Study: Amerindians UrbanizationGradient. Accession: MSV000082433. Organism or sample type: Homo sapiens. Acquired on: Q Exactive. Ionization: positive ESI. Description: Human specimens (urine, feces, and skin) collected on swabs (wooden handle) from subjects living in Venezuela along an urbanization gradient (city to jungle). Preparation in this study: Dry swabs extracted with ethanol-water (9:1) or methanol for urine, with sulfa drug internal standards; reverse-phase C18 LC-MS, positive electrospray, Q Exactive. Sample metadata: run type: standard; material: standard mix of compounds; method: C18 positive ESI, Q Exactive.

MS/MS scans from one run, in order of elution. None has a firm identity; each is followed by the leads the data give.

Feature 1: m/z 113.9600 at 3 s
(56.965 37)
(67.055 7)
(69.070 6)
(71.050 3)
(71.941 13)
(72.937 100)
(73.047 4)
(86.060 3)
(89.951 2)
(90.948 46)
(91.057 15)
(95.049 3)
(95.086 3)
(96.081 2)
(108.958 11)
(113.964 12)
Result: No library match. No confident formula.

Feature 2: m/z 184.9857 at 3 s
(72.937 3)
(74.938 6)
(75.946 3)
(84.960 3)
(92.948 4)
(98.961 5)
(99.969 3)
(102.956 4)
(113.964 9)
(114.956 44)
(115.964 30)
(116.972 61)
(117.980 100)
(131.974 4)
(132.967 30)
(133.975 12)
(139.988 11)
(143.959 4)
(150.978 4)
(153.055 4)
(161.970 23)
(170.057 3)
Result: Reads as inorganic or metal-containing ion. Confidence 0.80.

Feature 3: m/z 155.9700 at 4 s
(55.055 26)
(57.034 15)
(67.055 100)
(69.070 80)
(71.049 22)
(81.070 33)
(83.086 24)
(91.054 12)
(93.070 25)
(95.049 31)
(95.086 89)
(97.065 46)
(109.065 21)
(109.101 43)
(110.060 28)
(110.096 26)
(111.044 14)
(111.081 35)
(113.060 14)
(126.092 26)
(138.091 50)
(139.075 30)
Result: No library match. No confident formula.

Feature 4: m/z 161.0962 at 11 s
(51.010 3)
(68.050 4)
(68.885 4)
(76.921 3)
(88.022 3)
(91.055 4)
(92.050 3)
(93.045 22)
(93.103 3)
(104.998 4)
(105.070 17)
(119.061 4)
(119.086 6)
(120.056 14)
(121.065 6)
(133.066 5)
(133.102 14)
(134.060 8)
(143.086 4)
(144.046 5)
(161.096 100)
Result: Best ion formula, uncertain: C11H13O+. This spectrum alone may not be enough to confirm it.

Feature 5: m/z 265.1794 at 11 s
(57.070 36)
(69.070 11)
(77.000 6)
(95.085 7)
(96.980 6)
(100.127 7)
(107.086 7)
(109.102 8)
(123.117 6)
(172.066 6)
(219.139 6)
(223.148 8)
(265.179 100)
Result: Best ion formula, uncertain: C16H25O3+. Confidence 0.79.
Peak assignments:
  265.179 C16H25O3+ (precursor)
  219.139 C14H19O2+
  123.117 C9H15+
  109.102 C8H13+
  107.086 C8H11+
  95.085 C7H11+
  69.070 C5H9+
  57.070 C4H9+

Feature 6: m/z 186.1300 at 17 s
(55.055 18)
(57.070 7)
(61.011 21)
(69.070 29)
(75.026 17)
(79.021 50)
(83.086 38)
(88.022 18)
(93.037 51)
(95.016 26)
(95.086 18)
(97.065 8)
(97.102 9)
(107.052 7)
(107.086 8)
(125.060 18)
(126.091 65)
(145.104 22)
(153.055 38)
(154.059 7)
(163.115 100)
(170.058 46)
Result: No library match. No confident formula. By mass alone: 97.102 C7H13+, 95.086 C7H11+, 83.086 C6H11+, 69.070 C5H9+, 57.070 C4H9+, 55.055 C4H7+.

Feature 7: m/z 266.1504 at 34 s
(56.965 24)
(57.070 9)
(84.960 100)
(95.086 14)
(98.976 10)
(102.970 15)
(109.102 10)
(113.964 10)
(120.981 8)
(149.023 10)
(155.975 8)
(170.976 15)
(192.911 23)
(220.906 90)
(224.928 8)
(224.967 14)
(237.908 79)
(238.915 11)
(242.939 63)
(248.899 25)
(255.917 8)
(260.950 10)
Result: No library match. No confident formula. By mass alone: 109.102 C8H13+, 95.086 C7H11+, 57.070 C4H9+.

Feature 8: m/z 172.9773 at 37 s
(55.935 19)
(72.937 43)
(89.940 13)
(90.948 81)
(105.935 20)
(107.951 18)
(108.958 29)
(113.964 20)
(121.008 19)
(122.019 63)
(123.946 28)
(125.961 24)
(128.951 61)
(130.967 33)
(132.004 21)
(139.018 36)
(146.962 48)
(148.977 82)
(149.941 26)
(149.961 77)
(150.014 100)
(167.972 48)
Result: Reads as inorganic or metal-containing ion. Confidence 0.80.

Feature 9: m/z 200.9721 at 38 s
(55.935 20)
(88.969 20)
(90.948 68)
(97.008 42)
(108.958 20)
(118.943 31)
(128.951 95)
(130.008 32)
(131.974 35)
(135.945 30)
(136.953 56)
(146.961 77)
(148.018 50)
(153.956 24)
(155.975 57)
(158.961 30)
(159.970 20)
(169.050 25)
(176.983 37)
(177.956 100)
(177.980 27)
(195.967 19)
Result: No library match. No confident formula. Precursor loses C2H2O to 158.961.

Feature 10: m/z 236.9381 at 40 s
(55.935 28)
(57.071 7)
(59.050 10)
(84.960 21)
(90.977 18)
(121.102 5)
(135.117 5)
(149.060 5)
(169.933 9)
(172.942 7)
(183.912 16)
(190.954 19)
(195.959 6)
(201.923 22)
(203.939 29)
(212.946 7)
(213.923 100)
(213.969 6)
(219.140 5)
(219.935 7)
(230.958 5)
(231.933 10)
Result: Reads as inorganic or metal-containing ion. Confidence 0.80.

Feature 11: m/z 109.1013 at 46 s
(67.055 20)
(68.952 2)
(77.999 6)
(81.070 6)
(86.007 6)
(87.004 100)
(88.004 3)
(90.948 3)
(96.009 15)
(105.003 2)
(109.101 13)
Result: Best ion formula, uncertain: C8H13+. Possibly formed in the source. Much of the strong signal is not assigned to this ion.

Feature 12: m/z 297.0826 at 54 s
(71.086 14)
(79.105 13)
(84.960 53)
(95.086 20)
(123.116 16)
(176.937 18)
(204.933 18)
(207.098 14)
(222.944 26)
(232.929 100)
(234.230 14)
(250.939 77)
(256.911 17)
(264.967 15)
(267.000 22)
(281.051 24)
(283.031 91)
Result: Reads as iron adduct ion (FeC10H25O4S+). Confidence 0.56.

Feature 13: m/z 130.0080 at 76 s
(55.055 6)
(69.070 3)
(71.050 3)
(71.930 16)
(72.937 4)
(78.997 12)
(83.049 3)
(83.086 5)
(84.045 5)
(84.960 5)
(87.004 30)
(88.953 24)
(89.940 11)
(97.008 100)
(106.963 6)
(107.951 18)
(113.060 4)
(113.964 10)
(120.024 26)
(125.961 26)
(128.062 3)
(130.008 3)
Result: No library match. No confident formula.

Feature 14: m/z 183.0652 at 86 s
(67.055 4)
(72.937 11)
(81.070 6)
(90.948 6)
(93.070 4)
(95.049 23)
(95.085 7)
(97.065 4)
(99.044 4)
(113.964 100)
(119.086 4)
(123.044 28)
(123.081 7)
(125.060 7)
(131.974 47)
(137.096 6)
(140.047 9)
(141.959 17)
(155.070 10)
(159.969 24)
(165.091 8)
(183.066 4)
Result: C9H11O4+; most likely C9H10O4 as [M+H]+. No structure assigned. Much of the strong signal is not assigned to this ion.

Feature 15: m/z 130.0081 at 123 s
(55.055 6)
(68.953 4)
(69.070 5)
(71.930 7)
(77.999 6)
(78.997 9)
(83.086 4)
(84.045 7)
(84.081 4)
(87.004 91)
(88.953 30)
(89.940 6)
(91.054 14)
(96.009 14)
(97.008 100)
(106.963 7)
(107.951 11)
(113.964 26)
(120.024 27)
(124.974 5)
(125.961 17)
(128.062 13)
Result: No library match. No confident formula.

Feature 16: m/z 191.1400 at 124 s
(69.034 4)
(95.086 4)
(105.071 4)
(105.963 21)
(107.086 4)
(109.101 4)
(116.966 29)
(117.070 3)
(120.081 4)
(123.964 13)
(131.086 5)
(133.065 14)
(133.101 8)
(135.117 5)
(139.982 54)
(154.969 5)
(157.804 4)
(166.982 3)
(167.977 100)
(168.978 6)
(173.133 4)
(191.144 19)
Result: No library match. No confident formula. By mass alone: 135.117 C10H15+, 133.101 C10H13+.

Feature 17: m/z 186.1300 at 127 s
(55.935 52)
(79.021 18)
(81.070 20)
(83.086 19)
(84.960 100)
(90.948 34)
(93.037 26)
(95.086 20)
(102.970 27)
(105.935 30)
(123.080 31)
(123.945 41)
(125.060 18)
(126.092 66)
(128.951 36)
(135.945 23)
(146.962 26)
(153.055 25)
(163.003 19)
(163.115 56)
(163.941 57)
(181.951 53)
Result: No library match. No confident formula. By mass alone: 95.086 C7H11+, 83.086 C6H11+, 81.070 C6H9+.

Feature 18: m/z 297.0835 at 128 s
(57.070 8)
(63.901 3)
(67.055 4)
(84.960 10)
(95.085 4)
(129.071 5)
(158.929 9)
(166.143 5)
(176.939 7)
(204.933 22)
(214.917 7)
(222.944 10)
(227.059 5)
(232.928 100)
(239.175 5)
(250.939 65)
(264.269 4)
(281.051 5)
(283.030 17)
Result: Reads as iron adduct ion (FeC10H25O4S+). Confidence 0.56.

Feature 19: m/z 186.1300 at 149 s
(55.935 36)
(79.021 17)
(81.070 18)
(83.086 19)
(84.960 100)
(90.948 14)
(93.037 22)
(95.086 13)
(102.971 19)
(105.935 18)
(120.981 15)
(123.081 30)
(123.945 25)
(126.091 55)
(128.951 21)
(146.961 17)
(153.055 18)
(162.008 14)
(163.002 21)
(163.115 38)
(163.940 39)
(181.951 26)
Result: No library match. No confident formula. By mass alone: 95.086 C7H11+, 83.086 C6H11+, 81.070 C6H9+.

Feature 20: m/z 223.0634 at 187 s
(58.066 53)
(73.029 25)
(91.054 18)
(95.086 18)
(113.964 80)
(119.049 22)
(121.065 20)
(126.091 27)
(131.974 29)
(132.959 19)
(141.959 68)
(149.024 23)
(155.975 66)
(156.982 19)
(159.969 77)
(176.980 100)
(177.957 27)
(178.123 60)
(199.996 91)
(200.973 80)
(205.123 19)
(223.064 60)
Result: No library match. No confident formula. By mass alone: 95.086 C7H11+, 91.054 C7H7+, 73.029 C3H5O2+, 58.066 C3H8N+. Possible markers: 91.054 (benzyl or tropylium).

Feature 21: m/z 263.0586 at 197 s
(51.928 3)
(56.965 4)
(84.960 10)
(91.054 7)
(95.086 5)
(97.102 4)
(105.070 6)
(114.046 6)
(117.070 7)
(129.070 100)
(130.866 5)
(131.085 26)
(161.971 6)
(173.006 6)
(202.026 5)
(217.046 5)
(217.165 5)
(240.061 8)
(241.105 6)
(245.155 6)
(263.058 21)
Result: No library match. Formula candidates: C13H12ClN2O2+ 0.47; C10H15O6S+ 0.24. By mass alone: 131.085 C10H11+, 129.070 C10H9+, 117.070 C9H9+, 105.070 C8H9+, 91.054 C7H7+.

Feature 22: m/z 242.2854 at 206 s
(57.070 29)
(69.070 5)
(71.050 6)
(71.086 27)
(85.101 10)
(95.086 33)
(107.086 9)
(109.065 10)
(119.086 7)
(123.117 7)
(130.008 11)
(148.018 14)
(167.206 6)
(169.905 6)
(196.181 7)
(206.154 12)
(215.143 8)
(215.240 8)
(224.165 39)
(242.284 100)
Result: Best ion formula, uncertain: C16H36N+. This scan alone may not settle the call.
